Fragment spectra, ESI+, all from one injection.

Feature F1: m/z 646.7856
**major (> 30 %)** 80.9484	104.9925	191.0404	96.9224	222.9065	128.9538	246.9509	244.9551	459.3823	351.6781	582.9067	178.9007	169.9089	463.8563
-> Reads as inorganic or metal-containing ion. Estimated probability 0.65. The spectrum may be mixed. tR 16 s.

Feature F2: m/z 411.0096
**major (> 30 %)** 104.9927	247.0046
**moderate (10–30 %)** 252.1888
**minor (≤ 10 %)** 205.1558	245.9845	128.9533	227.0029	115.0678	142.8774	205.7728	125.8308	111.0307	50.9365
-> Ranked ion formulas (unconfirmed): C10H13N4O10P2+ (score 0.15, explains 65%). tR 32 s.

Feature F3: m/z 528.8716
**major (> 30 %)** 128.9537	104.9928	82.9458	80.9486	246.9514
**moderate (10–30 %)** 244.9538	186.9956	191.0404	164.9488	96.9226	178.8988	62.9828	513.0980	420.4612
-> Reads as inorganic or metal-containing ion. Estimated probability 0.80. The spectrum may be mixed. tR 13 s.

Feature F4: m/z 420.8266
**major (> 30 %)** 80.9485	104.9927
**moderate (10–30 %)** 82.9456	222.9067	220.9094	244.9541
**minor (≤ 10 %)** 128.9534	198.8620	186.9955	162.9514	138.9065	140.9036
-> Reads as inorganic or metal-containing ion. Estimated probability 0.80. tR 17 s.

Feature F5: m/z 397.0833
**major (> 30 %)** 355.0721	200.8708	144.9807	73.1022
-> Reads as siloxane background ion. This scan alone may not settle the call. Estimated probability 0.93. tR 66 s.

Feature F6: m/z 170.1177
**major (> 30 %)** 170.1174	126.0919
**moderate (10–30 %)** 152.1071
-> Ion C9H16NO2+, likely [M+H]+ of C9H15NO2; structure open. Estimated probability 0.73. tR 5 s.
Peak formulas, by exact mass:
- 170.1174 C9H16NO2+ (precursor)
- 152.1071 C9H14NO+ (loss of H2O)
- 126.0919 C7H12NO+ (loss of C2H4O)

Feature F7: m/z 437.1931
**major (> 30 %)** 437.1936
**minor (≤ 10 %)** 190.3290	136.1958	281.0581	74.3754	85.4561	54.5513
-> Best ion formula, uncertain: C24H30NaO6+. This scan alone may not settle the call. tR 45 s.

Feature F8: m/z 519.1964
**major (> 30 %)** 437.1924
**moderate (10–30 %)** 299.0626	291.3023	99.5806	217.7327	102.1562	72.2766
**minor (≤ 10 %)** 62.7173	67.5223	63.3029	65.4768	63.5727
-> Reads as siloxane background ion. This scan alone may not settle the call. Estimated probability 0.93. tR 29 s.

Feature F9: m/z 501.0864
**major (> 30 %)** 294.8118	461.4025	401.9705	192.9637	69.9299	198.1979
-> Best ion formula, uncertain: C23H21F3KN2O3S+. This ion alone may not settle the call. Much of the strong signal is not assigned to this ion. tR 59 s.

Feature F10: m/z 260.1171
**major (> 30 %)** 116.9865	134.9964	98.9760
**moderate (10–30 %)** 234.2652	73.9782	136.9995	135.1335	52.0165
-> Probably not a sample metabolite as such: calcium adduct ion, CaC10H22NO4+. Estimated probability 0.52. tR 60 s.

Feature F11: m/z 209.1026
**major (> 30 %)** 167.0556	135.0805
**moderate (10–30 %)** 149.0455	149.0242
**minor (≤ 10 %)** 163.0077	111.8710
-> Best ion formula, uncertain: C8H17O6+. Estimated probability 0.56. The spectrum may be mixed. tR 4 s.
Ranked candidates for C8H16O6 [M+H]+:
- 19% propan-2-yl (2S,3R,4R)-2,3,4,5-tetrahydroxypentanoate, CC(C)OC(=O)C(O)C(O)C(O)CO
- 81% not listed
Peak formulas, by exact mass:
- 167.0556 C5H11O6+ (loss of C3H6)
- 149.0455 C5H9O5+ (loss of C3H8O)

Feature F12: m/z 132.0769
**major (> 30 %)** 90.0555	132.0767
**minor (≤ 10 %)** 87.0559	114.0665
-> [M+H]+ of C4H9N3O2, probably Creatine, CN(CC(=O)O)C(=N)N. Class: Carboxylic acids and derivatives. Estimated probability 0.86. tR 11 s.
Ranked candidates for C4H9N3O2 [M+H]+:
- 86% Creatine, CN(CC(=O)O)C(=N)N
- 14% not listed
Peak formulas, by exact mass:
- 132.0767 C4H10N3O2+ (precursor)
- 90.0555 C3H8NO2+ (loss of CH2N2)

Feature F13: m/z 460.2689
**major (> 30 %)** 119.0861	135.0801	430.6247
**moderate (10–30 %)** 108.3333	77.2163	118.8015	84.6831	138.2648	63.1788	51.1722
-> Best ion formula, uncertain: C26H38NO6+. This scan alone may not settle the call. Much of the strong signal is not assigned to this ion. tR 38 s.

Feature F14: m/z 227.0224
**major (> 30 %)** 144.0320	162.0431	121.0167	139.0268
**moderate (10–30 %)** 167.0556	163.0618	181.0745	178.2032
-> Ranked ion formulas (unconfirmed): C9H8ClN2O3+ (score 0.33, explains 63%). The spectrum may be mixed. tR 5 s.

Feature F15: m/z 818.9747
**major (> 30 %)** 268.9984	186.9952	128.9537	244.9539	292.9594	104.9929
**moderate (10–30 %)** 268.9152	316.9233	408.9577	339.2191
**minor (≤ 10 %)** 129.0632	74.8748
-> Probably not a sample metabolite as such: salt cluster ion, C18H27O18ClNa11+. Estimated probability 0.75. tR 23 s.

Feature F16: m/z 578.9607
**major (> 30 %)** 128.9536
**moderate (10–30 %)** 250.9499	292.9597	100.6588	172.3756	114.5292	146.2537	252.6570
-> Reads as inorganic or metal-containing ion. Estimated probability 0.80. tR 24 s.

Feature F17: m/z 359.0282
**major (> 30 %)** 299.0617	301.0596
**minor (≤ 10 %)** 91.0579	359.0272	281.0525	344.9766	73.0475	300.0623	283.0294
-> Reads as siloxane background ion. Estimated probability 0.95. The spectrum may be mixed. tR 74 s.

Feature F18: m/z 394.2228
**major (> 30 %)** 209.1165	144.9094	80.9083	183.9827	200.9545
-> The ion is C21H32NO6+. This scan alone may not settle the call. Much of the strong signal is not assigned to this ion. tR 4 s.

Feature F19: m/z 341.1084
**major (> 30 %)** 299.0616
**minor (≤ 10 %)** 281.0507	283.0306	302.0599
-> Reads as siloxane background ion. Estimated probability 0.95. tR 71 s.

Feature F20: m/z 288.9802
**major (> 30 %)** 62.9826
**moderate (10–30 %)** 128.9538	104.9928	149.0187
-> Reads as inorganic or metal-containing ion. Estimated probability 0.80. The spectrum may be mixed. tR 21 s.

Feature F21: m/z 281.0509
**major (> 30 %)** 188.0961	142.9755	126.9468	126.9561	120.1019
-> Reads as inorganic or metal-containing ion. Estimated probability 0.65. tR 4 s.

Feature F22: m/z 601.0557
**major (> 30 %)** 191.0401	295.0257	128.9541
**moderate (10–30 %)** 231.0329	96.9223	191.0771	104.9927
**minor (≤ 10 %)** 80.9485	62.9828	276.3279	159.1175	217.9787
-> Ranked ion formulas (unconfirmed): C17H23N4O16P2+ (score 0.09, explains 76%). tR 20 s.

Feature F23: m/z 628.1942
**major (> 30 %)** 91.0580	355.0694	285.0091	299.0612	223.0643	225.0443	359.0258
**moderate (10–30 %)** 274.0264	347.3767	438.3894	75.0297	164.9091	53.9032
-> Reads as siloxane background ion. Estimated probability 0.95. tR 46 s.

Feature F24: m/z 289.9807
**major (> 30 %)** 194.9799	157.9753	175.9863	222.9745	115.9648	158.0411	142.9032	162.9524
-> Reads as inorganic or metal-containing ion. Estimated probability 0.80. tR 9 s.

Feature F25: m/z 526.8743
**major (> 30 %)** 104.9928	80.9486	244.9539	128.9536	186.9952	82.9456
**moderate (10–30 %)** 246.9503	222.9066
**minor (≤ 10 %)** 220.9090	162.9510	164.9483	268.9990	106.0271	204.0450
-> Reads as inorganic or metal-containing ion. Estimated probability 0.80. tR 18 s.

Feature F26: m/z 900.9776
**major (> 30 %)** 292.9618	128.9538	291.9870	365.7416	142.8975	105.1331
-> Probably not a sample metabolite as such: salt cluster ion, C20H30O20ClNa12+. This scan alone may not settle the call. Estimated probability 0.81. The spectrum may be mixed. tR 24 s.

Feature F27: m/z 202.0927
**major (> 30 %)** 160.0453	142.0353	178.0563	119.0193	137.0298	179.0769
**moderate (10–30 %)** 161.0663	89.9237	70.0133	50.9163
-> Probably not a sample metabolite as such: magnesium adduct ion, MgC7H16NO4+. Estimated probability 0.63. tR 1 s.

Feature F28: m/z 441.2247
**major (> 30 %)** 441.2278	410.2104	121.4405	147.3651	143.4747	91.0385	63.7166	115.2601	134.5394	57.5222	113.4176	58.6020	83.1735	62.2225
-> Best ion formula, uncertain: C24H34NaO6+. This ion alone may not settle the call. Much of the strong signal is not assigned to this ion. tR 59 s.

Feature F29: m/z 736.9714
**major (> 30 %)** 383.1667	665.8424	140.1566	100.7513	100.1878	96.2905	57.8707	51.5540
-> Probably not a sample metabolite as such: salt cluster ion, C16H24O16ClNa10+. This scan alone may not settle the call. Estimated probability 0.78. tR 31 s.

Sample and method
Organism or sample type: Homo sapiens
Acquired on: Thermo Scientific Q Exactive Orbitrap
Time: 1 month after transplantation
Clinical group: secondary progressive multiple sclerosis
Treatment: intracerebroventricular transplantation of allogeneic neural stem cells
Material: cerebrospinal fluid
Method: lipidomics positive mode
Run details: time group: FU1
Dataset: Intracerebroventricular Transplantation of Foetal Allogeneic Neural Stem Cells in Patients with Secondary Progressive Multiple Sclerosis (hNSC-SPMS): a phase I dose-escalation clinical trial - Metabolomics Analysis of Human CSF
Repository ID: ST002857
